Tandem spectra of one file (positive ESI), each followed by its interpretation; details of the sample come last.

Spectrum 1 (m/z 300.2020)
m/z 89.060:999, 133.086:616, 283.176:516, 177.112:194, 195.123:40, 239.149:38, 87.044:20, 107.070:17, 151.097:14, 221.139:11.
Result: [M+NH4]+ of C12H26O7, probably Hexaethylene glycol, OCCOCCOCCOCCOCCOCCO. Confidence 0.77. It comes off at 2.9 min.
Chance of each structure for C12H26O7 [M+NH4]+: 77% Hexaethylene glycol, OCCOCCOCCOCCOCCOCCO; 23% not listed
Peaks: 89.060: C4H9O2+ (piece *CCOCCO); 133.086: C6H13O3+ (piece *CCOCCOCCO); 283.176: C12H27O7+ (NH3 lost)

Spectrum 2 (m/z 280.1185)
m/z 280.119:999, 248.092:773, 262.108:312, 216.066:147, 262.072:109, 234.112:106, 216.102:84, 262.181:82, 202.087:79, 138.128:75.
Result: Probably not a sample metabolite as such: calcium adduct ion, CaC11H23NO3Na+. Confidence 0.51. It comes off at 3.0 min.

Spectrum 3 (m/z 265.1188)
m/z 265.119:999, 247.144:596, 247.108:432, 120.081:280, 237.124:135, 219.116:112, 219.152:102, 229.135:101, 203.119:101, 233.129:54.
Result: Ion formula C13H17N2O4+; adduct and structure open. Confidence 0.99. It comes off at 3.0 min.
Peaks: 120.081: C8H10N+ (C5H7NO4 lost); 203.119: C12H15N2O+ (CH2O3 lost); 237.124: C12H17N2O3+ (CO lost); 247.108: C13H15N2O3+ (H2O lost); 265.119: C13H17N2O4+ precursor

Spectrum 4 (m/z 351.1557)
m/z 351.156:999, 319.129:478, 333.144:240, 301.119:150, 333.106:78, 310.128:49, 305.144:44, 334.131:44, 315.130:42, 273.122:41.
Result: Best ion formula, uncertain: C17H23N2O6+. Confidence 0.85. It comes off at 3.0 min.
Peaks: 301.119: C16H17N2O4+ (CH6O2 lost); 319.129: C16H19N2O5+ (CH4O lost); 333.144: C17H21N2O5+ (H2O lost); 351.156: C17H23N2O6+ precursor

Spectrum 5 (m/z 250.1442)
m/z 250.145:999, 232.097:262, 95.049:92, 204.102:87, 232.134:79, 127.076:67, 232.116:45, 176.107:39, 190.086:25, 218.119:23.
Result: Ion formula C14H20NO3+; adduct and structure open. Confidence 0.99. It comes off at 3.1 min.
Peaks: 95.049: C6H7O+ (C8H13NO2 lost); 127.076: C7H11O2+ (C7H9NO lost); 176.107: C11H14NO+ (C3H6O2 lost); 190.086: C11H12NO2+ (C3H8O lost); 204.102: C12H14NO2+ (C2H6O lost); 218.119: C13H16NO2+ (CH4O lost); 232.134: C14H18NO2+ (H2O lost); 250.145: C14H20NO3+ precursor

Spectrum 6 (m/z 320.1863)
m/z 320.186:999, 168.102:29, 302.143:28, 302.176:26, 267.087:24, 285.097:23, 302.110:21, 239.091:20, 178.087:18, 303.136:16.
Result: Best ion formula, uncertain: C18H26NO4+. Confidence 0.85. It comes off at 3.1 min.
Chance of each structure for C18H25NO4 [M+H]+: 13% CC1=CC(C2CCC3N2CCCCC32CC(C)C(=O)O2)OC1=O; 87% not listed
Peaks: 168.102: C9H14NO2+ (C9H12O2 lost); 178.087: C10H12NO2+ (C8H14O2 lost); 302.176: C18H24NO3+ (H2O lost); 320.186: C18H26NO4+ precursor

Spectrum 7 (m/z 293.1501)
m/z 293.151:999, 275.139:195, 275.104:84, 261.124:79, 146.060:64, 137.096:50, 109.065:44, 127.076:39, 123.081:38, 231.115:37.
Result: Best ion formula, uncertain: C15H21N2O4+. This scan alone may not settle the call. Confidence 0.90. It comes off at 3.1 min.
Chance of each structure for C15H20N2O4 [M+H]+: 21% Epiderstatin, CC1CC(C)C(O)=NC1=CC(=O)CC1CC(=O)N=C(O)C1; 4% CC1(C)CC(=O)C(C(=N)CC2CC(=O)NC(=O)C2)=C(O)C1; 3% CC1CC(C)C(O)=C(C(=N)CC2CC(=O)NC(=O)C2)C1=O; 72% not listed
Peaks: 109.065: C7H9O+ (C8H12N2O3 lost); 123.081: C8H11O+ (C7H10N2O3 lost); 127.076: C7H11O2+ (C8H10N2O2 lost); 137.096: C9H13O+ (C6H8N2O3 lost); 146.060: C9H8NO+ (C6H13NO3 lost); 261.124: C14H17N2O3+ (CH4O lost); 275.139: C15H19N2O3+ (H2O lost); 293.151: C15H21N2O4+ precursor

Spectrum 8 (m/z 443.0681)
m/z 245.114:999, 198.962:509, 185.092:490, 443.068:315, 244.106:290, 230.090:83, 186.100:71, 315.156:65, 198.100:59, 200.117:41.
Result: Tentative formulas, best first: C18H20ClN2O7S+ 0.14. It comes off at 3.2 min.

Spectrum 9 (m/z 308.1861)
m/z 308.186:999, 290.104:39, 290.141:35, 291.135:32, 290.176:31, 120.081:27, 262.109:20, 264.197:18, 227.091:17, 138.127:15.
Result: Ion C17H26NO4+, likely [M+H]+ of C17H25NO4; structure open. It comes off at 3.2 min.

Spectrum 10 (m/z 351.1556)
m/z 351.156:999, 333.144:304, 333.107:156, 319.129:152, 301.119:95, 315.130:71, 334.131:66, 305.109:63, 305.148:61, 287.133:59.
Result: Best ion formula, uncertain: C17H23N2O6+. Confidence 0.85. It comes off at 3.2 min.
Peaks: 301.119: C16H17N2O4+ (CH6O2 lost); 319.129: C16H19N2O5+ (CH4O lost); 333.144: C17H21N2O5+ (H2O lost); 351.156: C17H23N2O6+ precursor

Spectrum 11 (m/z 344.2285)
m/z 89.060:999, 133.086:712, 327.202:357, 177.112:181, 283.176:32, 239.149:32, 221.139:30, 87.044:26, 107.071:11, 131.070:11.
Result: [M+NH4]+ of C14H30O8; best candidate, uncertain: heptaethylene glycol, OCCOCCOCCOCCOCCOCCOCCO. Confidence 0.56. It comes off at 3.2 min.
Chance of each structure for C14H30O8 [M+NH4]+: 56% heptaethylene glycol, OCCOCCOCCOCCOCCOCCOCCO; 44% not listed
Peaks: 89.060: C4H9O2+; 133.086: C6H13O3+; 177.112: C8H17O4+ (C6H17NO4 lost); 327.202: C14H31O8+ (NH3 lost)

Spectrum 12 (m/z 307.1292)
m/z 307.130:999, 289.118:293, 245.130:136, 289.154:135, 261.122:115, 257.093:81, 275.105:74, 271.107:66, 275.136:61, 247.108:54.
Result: Best ion formula, uncertain: C15H19N2O5+. Confidence 0.89. It comes off at 3.3 min.
Peaks: 245.130: C14H17N2O2+ (CH2O3 lost); 247.108: C13H15N2O3+ (C2H4O2 lost); 257.093: C14H13N2O3+ (CH6O2 lost); 271.107: C15H15N2O3+ (2 H2O lost); 289.118: C15H17N2O4+ (H2O lost); 307.130: C15H19N2O5+ precursor

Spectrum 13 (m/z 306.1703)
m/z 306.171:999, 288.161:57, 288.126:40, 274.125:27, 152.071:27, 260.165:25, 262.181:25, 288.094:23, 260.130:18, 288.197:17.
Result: Ion formula C17H24NO4+; adduct and structure open. Confidence 0.96. It comes off at 3.3 min.
Peaks: 152.071: C8H10NO2+ (C9H14O2 lost); 260.130: C15H18NO3+ (C2H6O lost); 260.165: C16H22NO2+ (CH2O2 lost); 262.181: C16H24NO2+ (CO2 lost); 306.171: C17H24NO4+ precursor

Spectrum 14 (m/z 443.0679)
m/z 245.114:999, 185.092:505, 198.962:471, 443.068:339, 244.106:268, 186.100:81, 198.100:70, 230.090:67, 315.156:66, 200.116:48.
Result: Tentative formulas, best first: C18H20ClN2O7S+ 0.14. It comes off at 3.4 min.

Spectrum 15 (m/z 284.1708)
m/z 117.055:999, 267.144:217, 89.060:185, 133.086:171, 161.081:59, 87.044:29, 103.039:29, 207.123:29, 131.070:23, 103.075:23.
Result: [M+NH4]+ of C11H22O7; best candidate, uncertain: COC(=O)COCCOCCOCCOCCO. Confidence 0.69. It comes off at 3.4 min.
Chance of each structure for C11H22O7 [M+NH4]+: 69% COC(=O)COCCOCCOCCOCCO; 31% not listed
Peaks: 89.060: C4H9O2+ (C7H17NO5 lost); 117.055: C5H9O3+ (C6H17NO4 lost); 133.086: C6H13O3+ (C5H13NO4 lost); 267.144: C11H23O7+ (NH3 lost)

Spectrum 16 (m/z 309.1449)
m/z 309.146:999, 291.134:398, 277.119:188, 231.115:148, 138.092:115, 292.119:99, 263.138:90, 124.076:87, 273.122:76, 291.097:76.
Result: Best ion formula, uncertain: C15H21N2O5+. Confidence 0.76. It comes off at 3.4 min.
Peaks: 124.076: C7H10NO+ (C8H11NO4 lost); 138.092: C8H12NO+ (C7H9NO4 lost); 277.119: C14H17N2O4+ (CH4O lost); 291.134: C15H19N2O4+ (H2O lost); 292.119: C15H18NO5+ (NH3 lost); 309.146: C15H21N2O5+ precursor

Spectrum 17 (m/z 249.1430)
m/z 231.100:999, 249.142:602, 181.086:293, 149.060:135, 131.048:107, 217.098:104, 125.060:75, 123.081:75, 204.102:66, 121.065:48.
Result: No annotation. It comes off at 3.4 min.

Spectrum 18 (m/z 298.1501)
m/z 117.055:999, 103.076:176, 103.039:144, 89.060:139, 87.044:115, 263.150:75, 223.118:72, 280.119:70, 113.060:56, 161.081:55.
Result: [M+NH4]+ of C11H20O8; best candidate, uncertain: COC(=O)COCCOCCOCCOCC(=O)O. Confidence 0.54. It comes off at 3.4 min.
Chance of each structure for C11H20O8 [M+NH4]+: 54% COC(=O)COCCOCCOCCOCC(=O)O; 46% not listed
Peaks: 87.044: C4H7O2+; 89.060: C4H9O2+; 103.039: C4H7O3+ (C7H17NO5 lost); 103.076: C5H11O2+ (C6H13NO6 lost); 113.060: C6H9O2+ (C5H15NO6 lost); 117.055: C5H9O3+ (C6H15NO5 lost); 161.081: C7H13O4+ (C4H11NO4 lost); 223.118: C9H19O6+ (C2H5NO2 lost)

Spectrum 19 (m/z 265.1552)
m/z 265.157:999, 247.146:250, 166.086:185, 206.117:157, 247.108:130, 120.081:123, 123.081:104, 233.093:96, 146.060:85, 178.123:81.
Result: Mass differences fit H2O to 247.146. Tentative formulas, best first: C14H21N2O3+ 0.90. Under C14H21N2O3+: peaks explained: 247.146 C14H19N2O2+, 206.117 C12H16NO2+, 178.123 C11H16NO+, 166.086 C9H12NO2+, 146.060 C9H8NO+, 123.081 C8H11O+, 120.081 C8H10N+. It comes off at 3.4 min.

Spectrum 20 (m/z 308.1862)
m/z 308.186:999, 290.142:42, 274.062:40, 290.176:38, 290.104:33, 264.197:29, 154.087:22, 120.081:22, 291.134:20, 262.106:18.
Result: Ion formula C17H26NO4+; adduct and structure open. This scan alone may not settle the call. Confidence 0.94. It comes off at 3.4 min.
Peaks: 120.081: C8H10N+ (C9H16O4 lost); 154.087: C8H12NO2+ (C9H14O2 lost); 264.197: C16H26NO2+ (CO2 lost); 290.176: C17H24NO3+ (H2O lost); 308.186: C17H26NO4+ precursor

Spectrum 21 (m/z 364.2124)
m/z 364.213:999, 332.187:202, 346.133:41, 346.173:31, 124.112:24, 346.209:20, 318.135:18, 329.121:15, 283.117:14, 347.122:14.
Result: Ion C20H30NO5+, likely [M+H]+ of C20H29NO5; structure open. Confidence 0.83. It comes off at 3.4 min.
Peaks: 124.112: C8H14N+; 332.187: C19H26NO4+ (CH4O lost); 364.213: C20H30NO5+ precursor

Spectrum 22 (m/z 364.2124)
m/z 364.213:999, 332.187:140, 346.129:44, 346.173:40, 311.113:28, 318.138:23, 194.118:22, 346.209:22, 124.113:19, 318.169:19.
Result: Ion C20H30NO5+, likely [M+H]+ of C20H29NO5; structure open. It comes off at 3.5 min.

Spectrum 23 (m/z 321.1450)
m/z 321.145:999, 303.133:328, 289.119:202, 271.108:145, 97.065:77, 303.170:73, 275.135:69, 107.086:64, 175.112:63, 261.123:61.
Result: Ion formula C16H21N2O5+; adduct and structure open. Confidence 0.97. It comes off at 3.5 min.
Peaks: 97.065: C6H9O+; 107.086: C8H11+; 175.112: C12H15O+ (C4H6N2O4 lost); 271.108: C15H15N2O3+ (CH6O2 lost); 289.119: C15H17N2O4+ (CH4O lost); 321.145: C16H21N2O5+ precursor

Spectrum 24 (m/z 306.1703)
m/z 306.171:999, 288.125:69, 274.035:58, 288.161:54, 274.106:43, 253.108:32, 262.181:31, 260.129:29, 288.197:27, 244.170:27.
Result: Ion C17H24NO4+, likely [M+H]+ of C17H23NO4; structure open. It comes off at 3.6 min.

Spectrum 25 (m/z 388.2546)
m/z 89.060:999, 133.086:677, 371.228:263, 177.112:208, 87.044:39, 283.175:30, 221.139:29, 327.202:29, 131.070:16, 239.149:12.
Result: [M+NH4]+ of C16H34O9; best candidate, uncertain: Octaethylene glycol, OCCOCCOCCOCCOCCOCCOCCOCCO. Confidence 0.60. It comes off at 3.6 min.
Chance of each structure for C16H34O9 [M+NH4]+: 60% Octaethylene glycol, OCCOCCOCCOCCOCCOCCOCCOCCO; 40% not listed
Peaks: 89.060: C4H9O2+; 133.086: C6H13O3+; 177.112: C8H17O4+; 371.228: C16H35O9+ (NH3 lost)

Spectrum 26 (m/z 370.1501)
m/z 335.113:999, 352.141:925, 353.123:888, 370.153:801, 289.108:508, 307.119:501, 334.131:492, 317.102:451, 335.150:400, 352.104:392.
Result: Mass differences fit NH3 to 353.123, H2O + NH3 to 335.113. It comes off at 3.6 min.

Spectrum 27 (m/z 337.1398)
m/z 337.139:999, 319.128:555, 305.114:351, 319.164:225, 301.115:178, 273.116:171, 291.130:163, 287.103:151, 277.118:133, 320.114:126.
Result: Ion formula C16H21N2O6+; adduct and structure open. Confidence 0.95. It comes off at 3.7 min.
Peaks: 277.118: C14H17N2O4+ (C2H4O2 lost); 287.103: C15H15N2O4+ (CH6O2 lost); 305.114: C15H17N2O5+ (CH4O lost); 320.114: C16H18NO6+ (NH3 lost); 337.139: C16H21N2O6+ precursor

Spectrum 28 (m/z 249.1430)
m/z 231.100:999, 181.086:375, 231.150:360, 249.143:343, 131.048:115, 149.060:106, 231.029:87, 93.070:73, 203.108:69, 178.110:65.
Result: Small ions: 93.070 C7H9+. It comes off at 3.7 min.

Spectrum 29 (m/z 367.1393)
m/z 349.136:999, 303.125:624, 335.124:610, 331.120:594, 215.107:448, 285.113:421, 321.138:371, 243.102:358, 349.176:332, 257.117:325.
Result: Ion C18H23O8+, likely [M+H]+ of C18H22O8; structure open. It comes off at 3.7 min.

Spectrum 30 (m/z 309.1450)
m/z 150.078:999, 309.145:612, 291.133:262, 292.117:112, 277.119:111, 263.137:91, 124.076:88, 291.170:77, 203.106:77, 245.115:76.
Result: Ion formula C15H21N2O5+; adduct and structure open. This scan alone may not settle the call. It comes off at 3.8 min.

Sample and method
Source given for the study: environmental samples
MS platform: Q Exactive
Preparation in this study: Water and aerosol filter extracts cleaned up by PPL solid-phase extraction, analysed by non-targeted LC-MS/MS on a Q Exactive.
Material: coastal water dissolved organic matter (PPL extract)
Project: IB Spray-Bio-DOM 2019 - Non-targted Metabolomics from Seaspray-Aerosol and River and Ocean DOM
